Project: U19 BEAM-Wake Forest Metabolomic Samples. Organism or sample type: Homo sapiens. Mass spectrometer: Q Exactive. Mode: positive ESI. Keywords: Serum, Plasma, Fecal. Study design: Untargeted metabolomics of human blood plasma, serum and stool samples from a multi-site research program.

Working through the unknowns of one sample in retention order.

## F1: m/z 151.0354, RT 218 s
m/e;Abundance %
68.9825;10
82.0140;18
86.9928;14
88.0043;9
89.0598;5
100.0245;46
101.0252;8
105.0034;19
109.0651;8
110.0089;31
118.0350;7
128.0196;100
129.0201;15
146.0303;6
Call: Probably not a sample metabolite as such: magnesium adduct ion, MgC5H7N2O2+.

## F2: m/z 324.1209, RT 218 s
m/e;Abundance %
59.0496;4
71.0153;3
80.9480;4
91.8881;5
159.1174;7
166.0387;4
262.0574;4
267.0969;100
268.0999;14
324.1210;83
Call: Ion formula C17H19NNaO4+; adduct and structure open. Another ion of the same compound would help confirm this.

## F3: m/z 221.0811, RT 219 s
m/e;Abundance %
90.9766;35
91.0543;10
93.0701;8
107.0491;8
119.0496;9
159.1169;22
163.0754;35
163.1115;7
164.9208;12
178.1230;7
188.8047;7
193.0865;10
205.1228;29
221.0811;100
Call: Ion formula probably C12H13O4+.

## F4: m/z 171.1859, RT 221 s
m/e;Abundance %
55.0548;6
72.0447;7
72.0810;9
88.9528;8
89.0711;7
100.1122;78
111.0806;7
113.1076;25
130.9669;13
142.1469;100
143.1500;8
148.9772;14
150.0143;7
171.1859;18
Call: Ion C10H23N2+, likely [M+H]+ of C10H22N2; structure open.
Ranked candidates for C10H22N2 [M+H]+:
  0.17 N,N,N',N'-tetraethylethene-1,2-diamine, CCN(C=CN(CC)CC)CC
  0.83 other
Fragment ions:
  55.0548 C4H7+
  72.0810 C4H10N+ (C6H13N lost)
  100.1122 C6H14N+ (C4H9N lost)
  113.1076 C6H13N2+ (C4H10 lost)
  171.1859 C10H23N2+ precursor

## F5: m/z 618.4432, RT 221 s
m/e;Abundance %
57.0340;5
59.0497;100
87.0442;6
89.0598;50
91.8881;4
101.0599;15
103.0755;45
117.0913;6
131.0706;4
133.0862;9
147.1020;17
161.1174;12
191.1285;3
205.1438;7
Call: Ion C29H64NO12+, likely [M+NH4]+ of C29H60O12; structure open. Likely class: Organooxygen compounds.
Ranked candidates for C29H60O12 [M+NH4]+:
  0.44 CCCCCCOCCOCCOCCOCCOCCOCCOCCOCCOCCOCCOCCOC
  0.56 other
Fragment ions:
  57.0340 C3H5O+
  59.0497 C3H7O+
  87.0442 C4H7O2+
  89.0598 C4H9O2+
  101.0599 C5H9O2+
  103.0755 C5H11O2+
  117.0913 C6H13O2+
  133.0862 C6H13O3+
  147.1020 C7H15O3+
  161.1174 C8H17O3+
  205.1438 C10H21O4+

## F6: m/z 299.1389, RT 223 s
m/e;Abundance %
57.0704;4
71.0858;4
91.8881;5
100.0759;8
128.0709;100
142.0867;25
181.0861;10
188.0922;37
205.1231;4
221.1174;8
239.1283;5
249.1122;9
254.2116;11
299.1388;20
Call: Ion formula probably C17H19N2O3+. This scan alone may not settle the call.
Fragment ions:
  100.0759 C5H10NO+
  128.0709 C6H10NO2+
  142.0867 C7H12NO2+
  181.0861 C10H13O3+
  205.1231 C13H17O2+ (C4H2N2O lost)
  221.1174 C13H17O3+ (C4H2N2 lost)
  299.1388 C17H19N2O3+ precursor

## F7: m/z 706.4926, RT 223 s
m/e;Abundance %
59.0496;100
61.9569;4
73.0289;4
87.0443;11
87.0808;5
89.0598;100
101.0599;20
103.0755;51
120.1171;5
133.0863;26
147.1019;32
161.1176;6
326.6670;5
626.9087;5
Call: Ion formula probably C33H72NO14+.
Ranked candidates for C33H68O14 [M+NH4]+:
  0.12 CCCCCCOCCOCCOCCOCCOCCOCCOCCOCCOCCOCCOCCOCCOCCOC (in silico)
  0.88 other
Fragment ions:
  59.0496 C3H7O+
  73.0289 C3H5O2+
  87.0443 C4H7O2+
  87.0808 C5H11O+
  89.0598 C4H9O2+
  101.0599 C5H9O2+
  103.0755 C5H11O2+
  133.0863 C6H13O3+
  147.1019 C7H15O3+
  161.1176 C8H17O3+

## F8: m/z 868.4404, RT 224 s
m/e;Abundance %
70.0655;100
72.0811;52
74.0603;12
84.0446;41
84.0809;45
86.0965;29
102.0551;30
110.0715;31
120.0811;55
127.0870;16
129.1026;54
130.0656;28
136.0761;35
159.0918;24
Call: Low-mass fragments fit 159.0918 C10H11N2+, 136.0761 C8H10NO+, 130.0656 C9H8N+, 129.1026 C6H13N2O+, 127.0870 C6H11N2O+, 120.0811 C8H10N+, 110.0715 C5H8N3+, 102.0551 C4H8NO2+, 86.0965 C5H12N+, 84.0809 C5H10N+, 84.0446 C4H6NO+, 74.0603 C3H8NO+, 72.0811 C4H10N+, 70.0655 C4H8N+. Commonly read as 159.0918 (tryptophan immonium), 136.0761 (tyrosine immonium), 130.0656 (indole methylene), though other structures fit. Formula: undetermined. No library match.

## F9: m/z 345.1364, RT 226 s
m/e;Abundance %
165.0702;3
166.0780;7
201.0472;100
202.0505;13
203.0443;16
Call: Likely De(carboxymethoxy) cetirizine acetic acid, O=C(O)CN1CCN(C(c2ccccc2)c2ccc(Cl)cc2)CC1 (C19H21ClN2O2, [M+H]+).
Ranked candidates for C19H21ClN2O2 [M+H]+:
  0.77 De(carboxymethoxy) cetirizine acetic acid, O=C(O)CN1CCN(C(c2ccccc2)c2ccc(Cl)cc2)CC1
  0.23 other
Fragment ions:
  201.0472 C13H10Cl+ (piece *C(c1ccccc1)c1ccc(Cl)cc1)

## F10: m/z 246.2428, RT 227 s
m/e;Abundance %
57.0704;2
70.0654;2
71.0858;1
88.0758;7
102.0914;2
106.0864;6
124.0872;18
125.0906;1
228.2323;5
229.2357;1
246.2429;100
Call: Ion formula C14H32NO2+; adduct and structure open. Likely class: Fatty Acyls.
Fragment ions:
  57.0704 C4H9+
  71.0858 C5H11+
  228.2323 C14H30NO+ (H2O lost)
  246.2429 C14H32NO2+ precursor

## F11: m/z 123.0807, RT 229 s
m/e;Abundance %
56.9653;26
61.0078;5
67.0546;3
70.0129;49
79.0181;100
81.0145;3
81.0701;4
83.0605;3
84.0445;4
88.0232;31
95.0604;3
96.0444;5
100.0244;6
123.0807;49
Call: Ion C8H11O+, likely [M+H]+ of C8H10O; structure open.

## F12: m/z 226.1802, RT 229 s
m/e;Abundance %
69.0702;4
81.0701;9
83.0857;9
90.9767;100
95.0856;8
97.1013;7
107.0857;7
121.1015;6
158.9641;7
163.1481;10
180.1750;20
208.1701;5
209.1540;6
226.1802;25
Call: Ion formula probably C13H24NO2+. Much of the strong signal is not assigned to this ion.

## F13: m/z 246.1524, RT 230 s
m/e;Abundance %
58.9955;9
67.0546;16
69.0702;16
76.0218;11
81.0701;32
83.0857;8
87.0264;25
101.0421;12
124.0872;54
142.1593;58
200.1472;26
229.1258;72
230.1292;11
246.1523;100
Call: [M+H]+ of C12H23NO2S; best candidate, uncertain: 2-octyl-1,3-thiazolidine-4-carboxylic acid, CCCCCCCCC1NC(C(=O)O)CS1. Likely class: Carboxylic acids and derivatives.
Ranked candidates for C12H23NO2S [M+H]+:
  0.67 2-octyl-1,3-thiazolidine-4-carboxylic acid, CCCCCCCCC1NC(C(=O)O)CS1
  0.03 2-heptyl-2-methyl-1,3-thiazolidine-4-carboxylic acid, CCCCCCCC1(C)NC(C(=O)O)CS1
  0.30 other
Fragment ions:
  58.9955 C2H3S+
  67.0546 C5H7+
  69.0702 C5H9+
  76.0218 C2H6NS+
  81.0701 C6H9+
  83.0857 C6H11+
  87.0264 C4H7S+
  101.0421 C5H9S+
  142.1593 C9H20N+
  200.1472 C11H22NS+ (CH2O2 lost)
  229.1258 C12H21O2S+ (NH3 lost)
  246.1523 C12H24NO2S+ precursor

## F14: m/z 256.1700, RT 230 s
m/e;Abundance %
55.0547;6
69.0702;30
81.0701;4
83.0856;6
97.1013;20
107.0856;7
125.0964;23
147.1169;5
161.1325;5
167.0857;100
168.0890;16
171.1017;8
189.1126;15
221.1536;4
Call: Ion formula probably C17H22NO+.
Fragment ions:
  55.0547 C4H7+
  69.0702 C5H9+
  81.0701 C6H9+
  83.0856 C6H11+
  97.1013 C7H13+
  107.0856 C8H11+
  125.0964 C8H13O+
  147.1169 C11H15+
  161.1325 C12H17+ (C5H5NO lost)
  167.0857 C13H11+ (C4H11NO lost)

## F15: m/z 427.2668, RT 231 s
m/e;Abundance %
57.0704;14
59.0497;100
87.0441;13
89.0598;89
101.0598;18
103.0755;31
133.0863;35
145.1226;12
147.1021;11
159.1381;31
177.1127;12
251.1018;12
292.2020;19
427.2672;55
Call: Ion C21H40NaO7+, likely [M+Na]+ of C21H40O7; structure open. Another ion of the same compound would help confirm this.
Fragment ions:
  57.0704 C4H9+
  59.0497 C3H7O+
  87.0441 C4H7O2+
  89.0598 C4H9O2+
  101.0598 C5H9O2+
  103.0755 C5H11O2+
  133.0863 C6H13O3+
  145.1226 C8H17O2+
  147.1021 C7H15O3+
  159.1381 C9H19O2+
  177.1127 C8H17O4+
  427.2672 C21H40NaO7+ precursor

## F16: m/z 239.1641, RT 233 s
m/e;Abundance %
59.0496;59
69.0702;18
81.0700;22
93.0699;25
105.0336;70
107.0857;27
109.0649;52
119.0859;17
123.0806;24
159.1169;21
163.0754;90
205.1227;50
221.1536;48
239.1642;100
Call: Ion formula C14H23O3+; adduct and structure open.
Fragment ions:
  59.0496 C3H7O+
  69.0702 C5H9+
  81.0700 C6H9+
  93.0699 C7H9+
  105.0336 C7H5O+
  107.0857 C8H11+
  109.0649 C7H9O+
  119.0859 C9H11+
  123.0806 C8H11O+
  159.1169 C12H15+ (C2H8O3 lost)
  205.1227 C13H17O2+ (CH6O lost)
  221.1536 C14H21O2+ (H2O lost)
  239.1642 C14H23O3+ precursor

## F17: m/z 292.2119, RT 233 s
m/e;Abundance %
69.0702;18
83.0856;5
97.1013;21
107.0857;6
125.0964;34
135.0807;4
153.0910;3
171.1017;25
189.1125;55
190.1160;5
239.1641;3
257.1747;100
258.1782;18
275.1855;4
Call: [M+NH4]+ of C14H26O5; best candidate, uncertain: neopentyl glycol azelate, CC(C)(CO)COC(=O)CCCCCCCC(=O)O.
Ranked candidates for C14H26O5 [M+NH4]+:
  0.54 neopentyl glycol azelate, CC(C)(CO)COC(=O)CCCCCCCC(=O)O
  0.04 9-(5-hydroxypentoxy)-9-oxononanoic acid, O=C(O)CCCCCCCC(=O)OCCCCCO
  0.42 other
Fragment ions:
  69.0702 C5H9+
  83.0856 C6H11+
  97.1013 C7H13+
  107.0857 C8H11+
  125.0964 C8H13O+
  189.1125 C9H17O4+
  257.1747 C14H25O4+ (H2O + NH3 lost)

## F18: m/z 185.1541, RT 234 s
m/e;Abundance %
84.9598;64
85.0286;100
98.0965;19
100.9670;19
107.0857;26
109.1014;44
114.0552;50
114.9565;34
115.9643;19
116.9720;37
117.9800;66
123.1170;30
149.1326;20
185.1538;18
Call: Ion C11H21O2+, likely [M+H]+ of C11H20O2; structure open. Much of the strong signal is not assigned to this ion.

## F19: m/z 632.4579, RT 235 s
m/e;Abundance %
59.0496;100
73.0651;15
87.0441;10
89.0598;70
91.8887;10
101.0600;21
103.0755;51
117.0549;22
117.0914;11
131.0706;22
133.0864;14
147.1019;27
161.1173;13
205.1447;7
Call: Ion C30H66NO12+, likely [M+NH4]+ of C30H62O12; structure open.
Ranked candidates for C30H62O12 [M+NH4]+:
  0.33 CCCCCCCOCCOCCOCCOCCOCCOCCOCCOCCOCCOCCOCCOC
  0.67 other
Fragment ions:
  59.0496 C3H7O+
  73.0651 C4H9O+
  87.0441 C4H7O2+
  89.0598 C4H9O2+
  101.0600 C5H9O2+
  103.0755 C5H11O2+
  117.0549 C5H9O3+
  117.0914 C6H13O2+
  131.0706 C6H11O3+
  133.0864 C6H13O3+
  147.1019 C7H15O3+
  161.1173 C8H17O3+
  205.1447 C10H21O4+

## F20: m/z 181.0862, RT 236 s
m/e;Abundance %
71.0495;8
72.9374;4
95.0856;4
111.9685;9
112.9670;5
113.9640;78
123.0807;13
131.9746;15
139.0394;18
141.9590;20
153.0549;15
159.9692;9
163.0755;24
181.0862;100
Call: Ion C10H13O3+, likely [M+H]+ of C10H12O3; structure open.

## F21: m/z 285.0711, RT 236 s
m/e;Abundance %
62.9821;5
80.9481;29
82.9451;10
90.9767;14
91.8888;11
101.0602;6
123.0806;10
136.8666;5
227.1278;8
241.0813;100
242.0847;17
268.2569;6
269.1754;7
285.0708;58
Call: Mass differences fit CO2 to 241.0813. Low-mass fragments fit 101.0602 C5H9O2+. Formula: undetermined. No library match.

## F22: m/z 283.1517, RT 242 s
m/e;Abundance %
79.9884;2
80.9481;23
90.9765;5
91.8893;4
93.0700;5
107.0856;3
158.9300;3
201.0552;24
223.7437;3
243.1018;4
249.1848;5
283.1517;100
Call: Ion formula probably C13H24NaO5+. Another ion of the same compound would help confirm this.

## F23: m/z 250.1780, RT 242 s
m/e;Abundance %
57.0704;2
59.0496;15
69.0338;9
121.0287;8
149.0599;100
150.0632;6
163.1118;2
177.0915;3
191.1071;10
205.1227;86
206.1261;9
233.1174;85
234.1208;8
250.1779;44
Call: Ion formula C13H25NNaO2+; adduct and structure open. Another ion of the same compound would help confirm this. Much of the strong signal is not assigned to this ion.

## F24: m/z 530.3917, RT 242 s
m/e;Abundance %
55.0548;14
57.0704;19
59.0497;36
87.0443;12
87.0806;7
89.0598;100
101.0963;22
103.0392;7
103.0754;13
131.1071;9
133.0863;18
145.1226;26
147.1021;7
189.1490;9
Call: Ion C25H56NO10+, likely [M+NH4]+ of C25H52O10; structure open. Likely class: Organooxygen compounds.
Ranked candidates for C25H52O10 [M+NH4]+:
  0.07 CCCCOCCOCCOCCOCCOCCOCCOCCOCCOCCOC(C)C
  0.03 CCCCOCCOCCOCCOCCOCCOCCOCCOCCOCCOCCC (in silico)
  0.90 other
Fragment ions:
  55.0548 C4H7+
  57.0704 C4H9+
  59.0497 C3H7O+
  87.0443 C4H7O2+
  87.0806 C5H11O+
  89.0598 C4H9O2+
  101.0963 C6H13O+
  103.0392 C4H7O3+
  103.0754 C5H11O2+
  131.1071 C7H15O2+
  133.0863 C6H13O3+
  145.1226 C8H17O2+
  147.1021 C7H15O3+
  189.1490 C10H21O3+

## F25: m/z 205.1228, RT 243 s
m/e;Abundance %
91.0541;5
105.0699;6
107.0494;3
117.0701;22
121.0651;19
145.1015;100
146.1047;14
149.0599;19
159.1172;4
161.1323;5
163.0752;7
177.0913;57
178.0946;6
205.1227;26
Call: Ion formula C13H17O2+; adduct and structure open. This scan alone may not settle the call.
Fragment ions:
  91.0541 C7H7+
  105.0699 C8H9+
  117.0701 C9H9+ (C4H8O2 lost)
  121.0651 C8H9O+ (C5H8O lost)
  145.1015 C11H13+ (C2H4O2 lost)
  149.0599 C9H9O2+ (C4H8 lost)
  161.1323 C12H17+ (CO2 lost)
  163.0752 C10H11O2+ (C3H6 lost)
  177.0913 C11H13O2+ (C2H4 lost)
  205.1227 C13H17O2+ precursor

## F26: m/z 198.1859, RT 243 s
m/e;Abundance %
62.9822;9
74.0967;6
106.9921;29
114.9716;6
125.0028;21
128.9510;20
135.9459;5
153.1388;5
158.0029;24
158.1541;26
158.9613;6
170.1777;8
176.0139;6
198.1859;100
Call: Ion formula probably C12H24NO+. The call may need more than this one scan.

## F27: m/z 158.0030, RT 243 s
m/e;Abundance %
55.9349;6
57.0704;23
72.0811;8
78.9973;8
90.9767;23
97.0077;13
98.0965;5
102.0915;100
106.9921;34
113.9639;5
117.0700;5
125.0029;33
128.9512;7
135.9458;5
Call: Formula: undetermined. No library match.

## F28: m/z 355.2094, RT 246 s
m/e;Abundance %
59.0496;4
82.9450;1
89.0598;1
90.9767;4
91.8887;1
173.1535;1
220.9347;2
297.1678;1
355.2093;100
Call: Ion formula C17H32NaO6+; adduct and structure open. Another ion of the same compound would help confirm this.

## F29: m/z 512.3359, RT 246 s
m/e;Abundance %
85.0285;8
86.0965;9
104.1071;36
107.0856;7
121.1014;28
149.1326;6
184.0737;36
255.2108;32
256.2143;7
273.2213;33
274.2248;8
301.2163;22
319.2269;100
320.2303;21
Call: A weak lead: LPC 16:0;O, C24H50NO8P, [M+H]+.
Fragment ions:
  85.0285 C4H5O2+
  86.0965 C5H12N+
  104.1071 C5H14NO+
  107.0856 C8H11+
  121.1014 C9H13+
  149.1326 C11H17+
  184.0737 C5H15NO4P+
  255.2108 C19H27+
  273.2213 C19H29O+
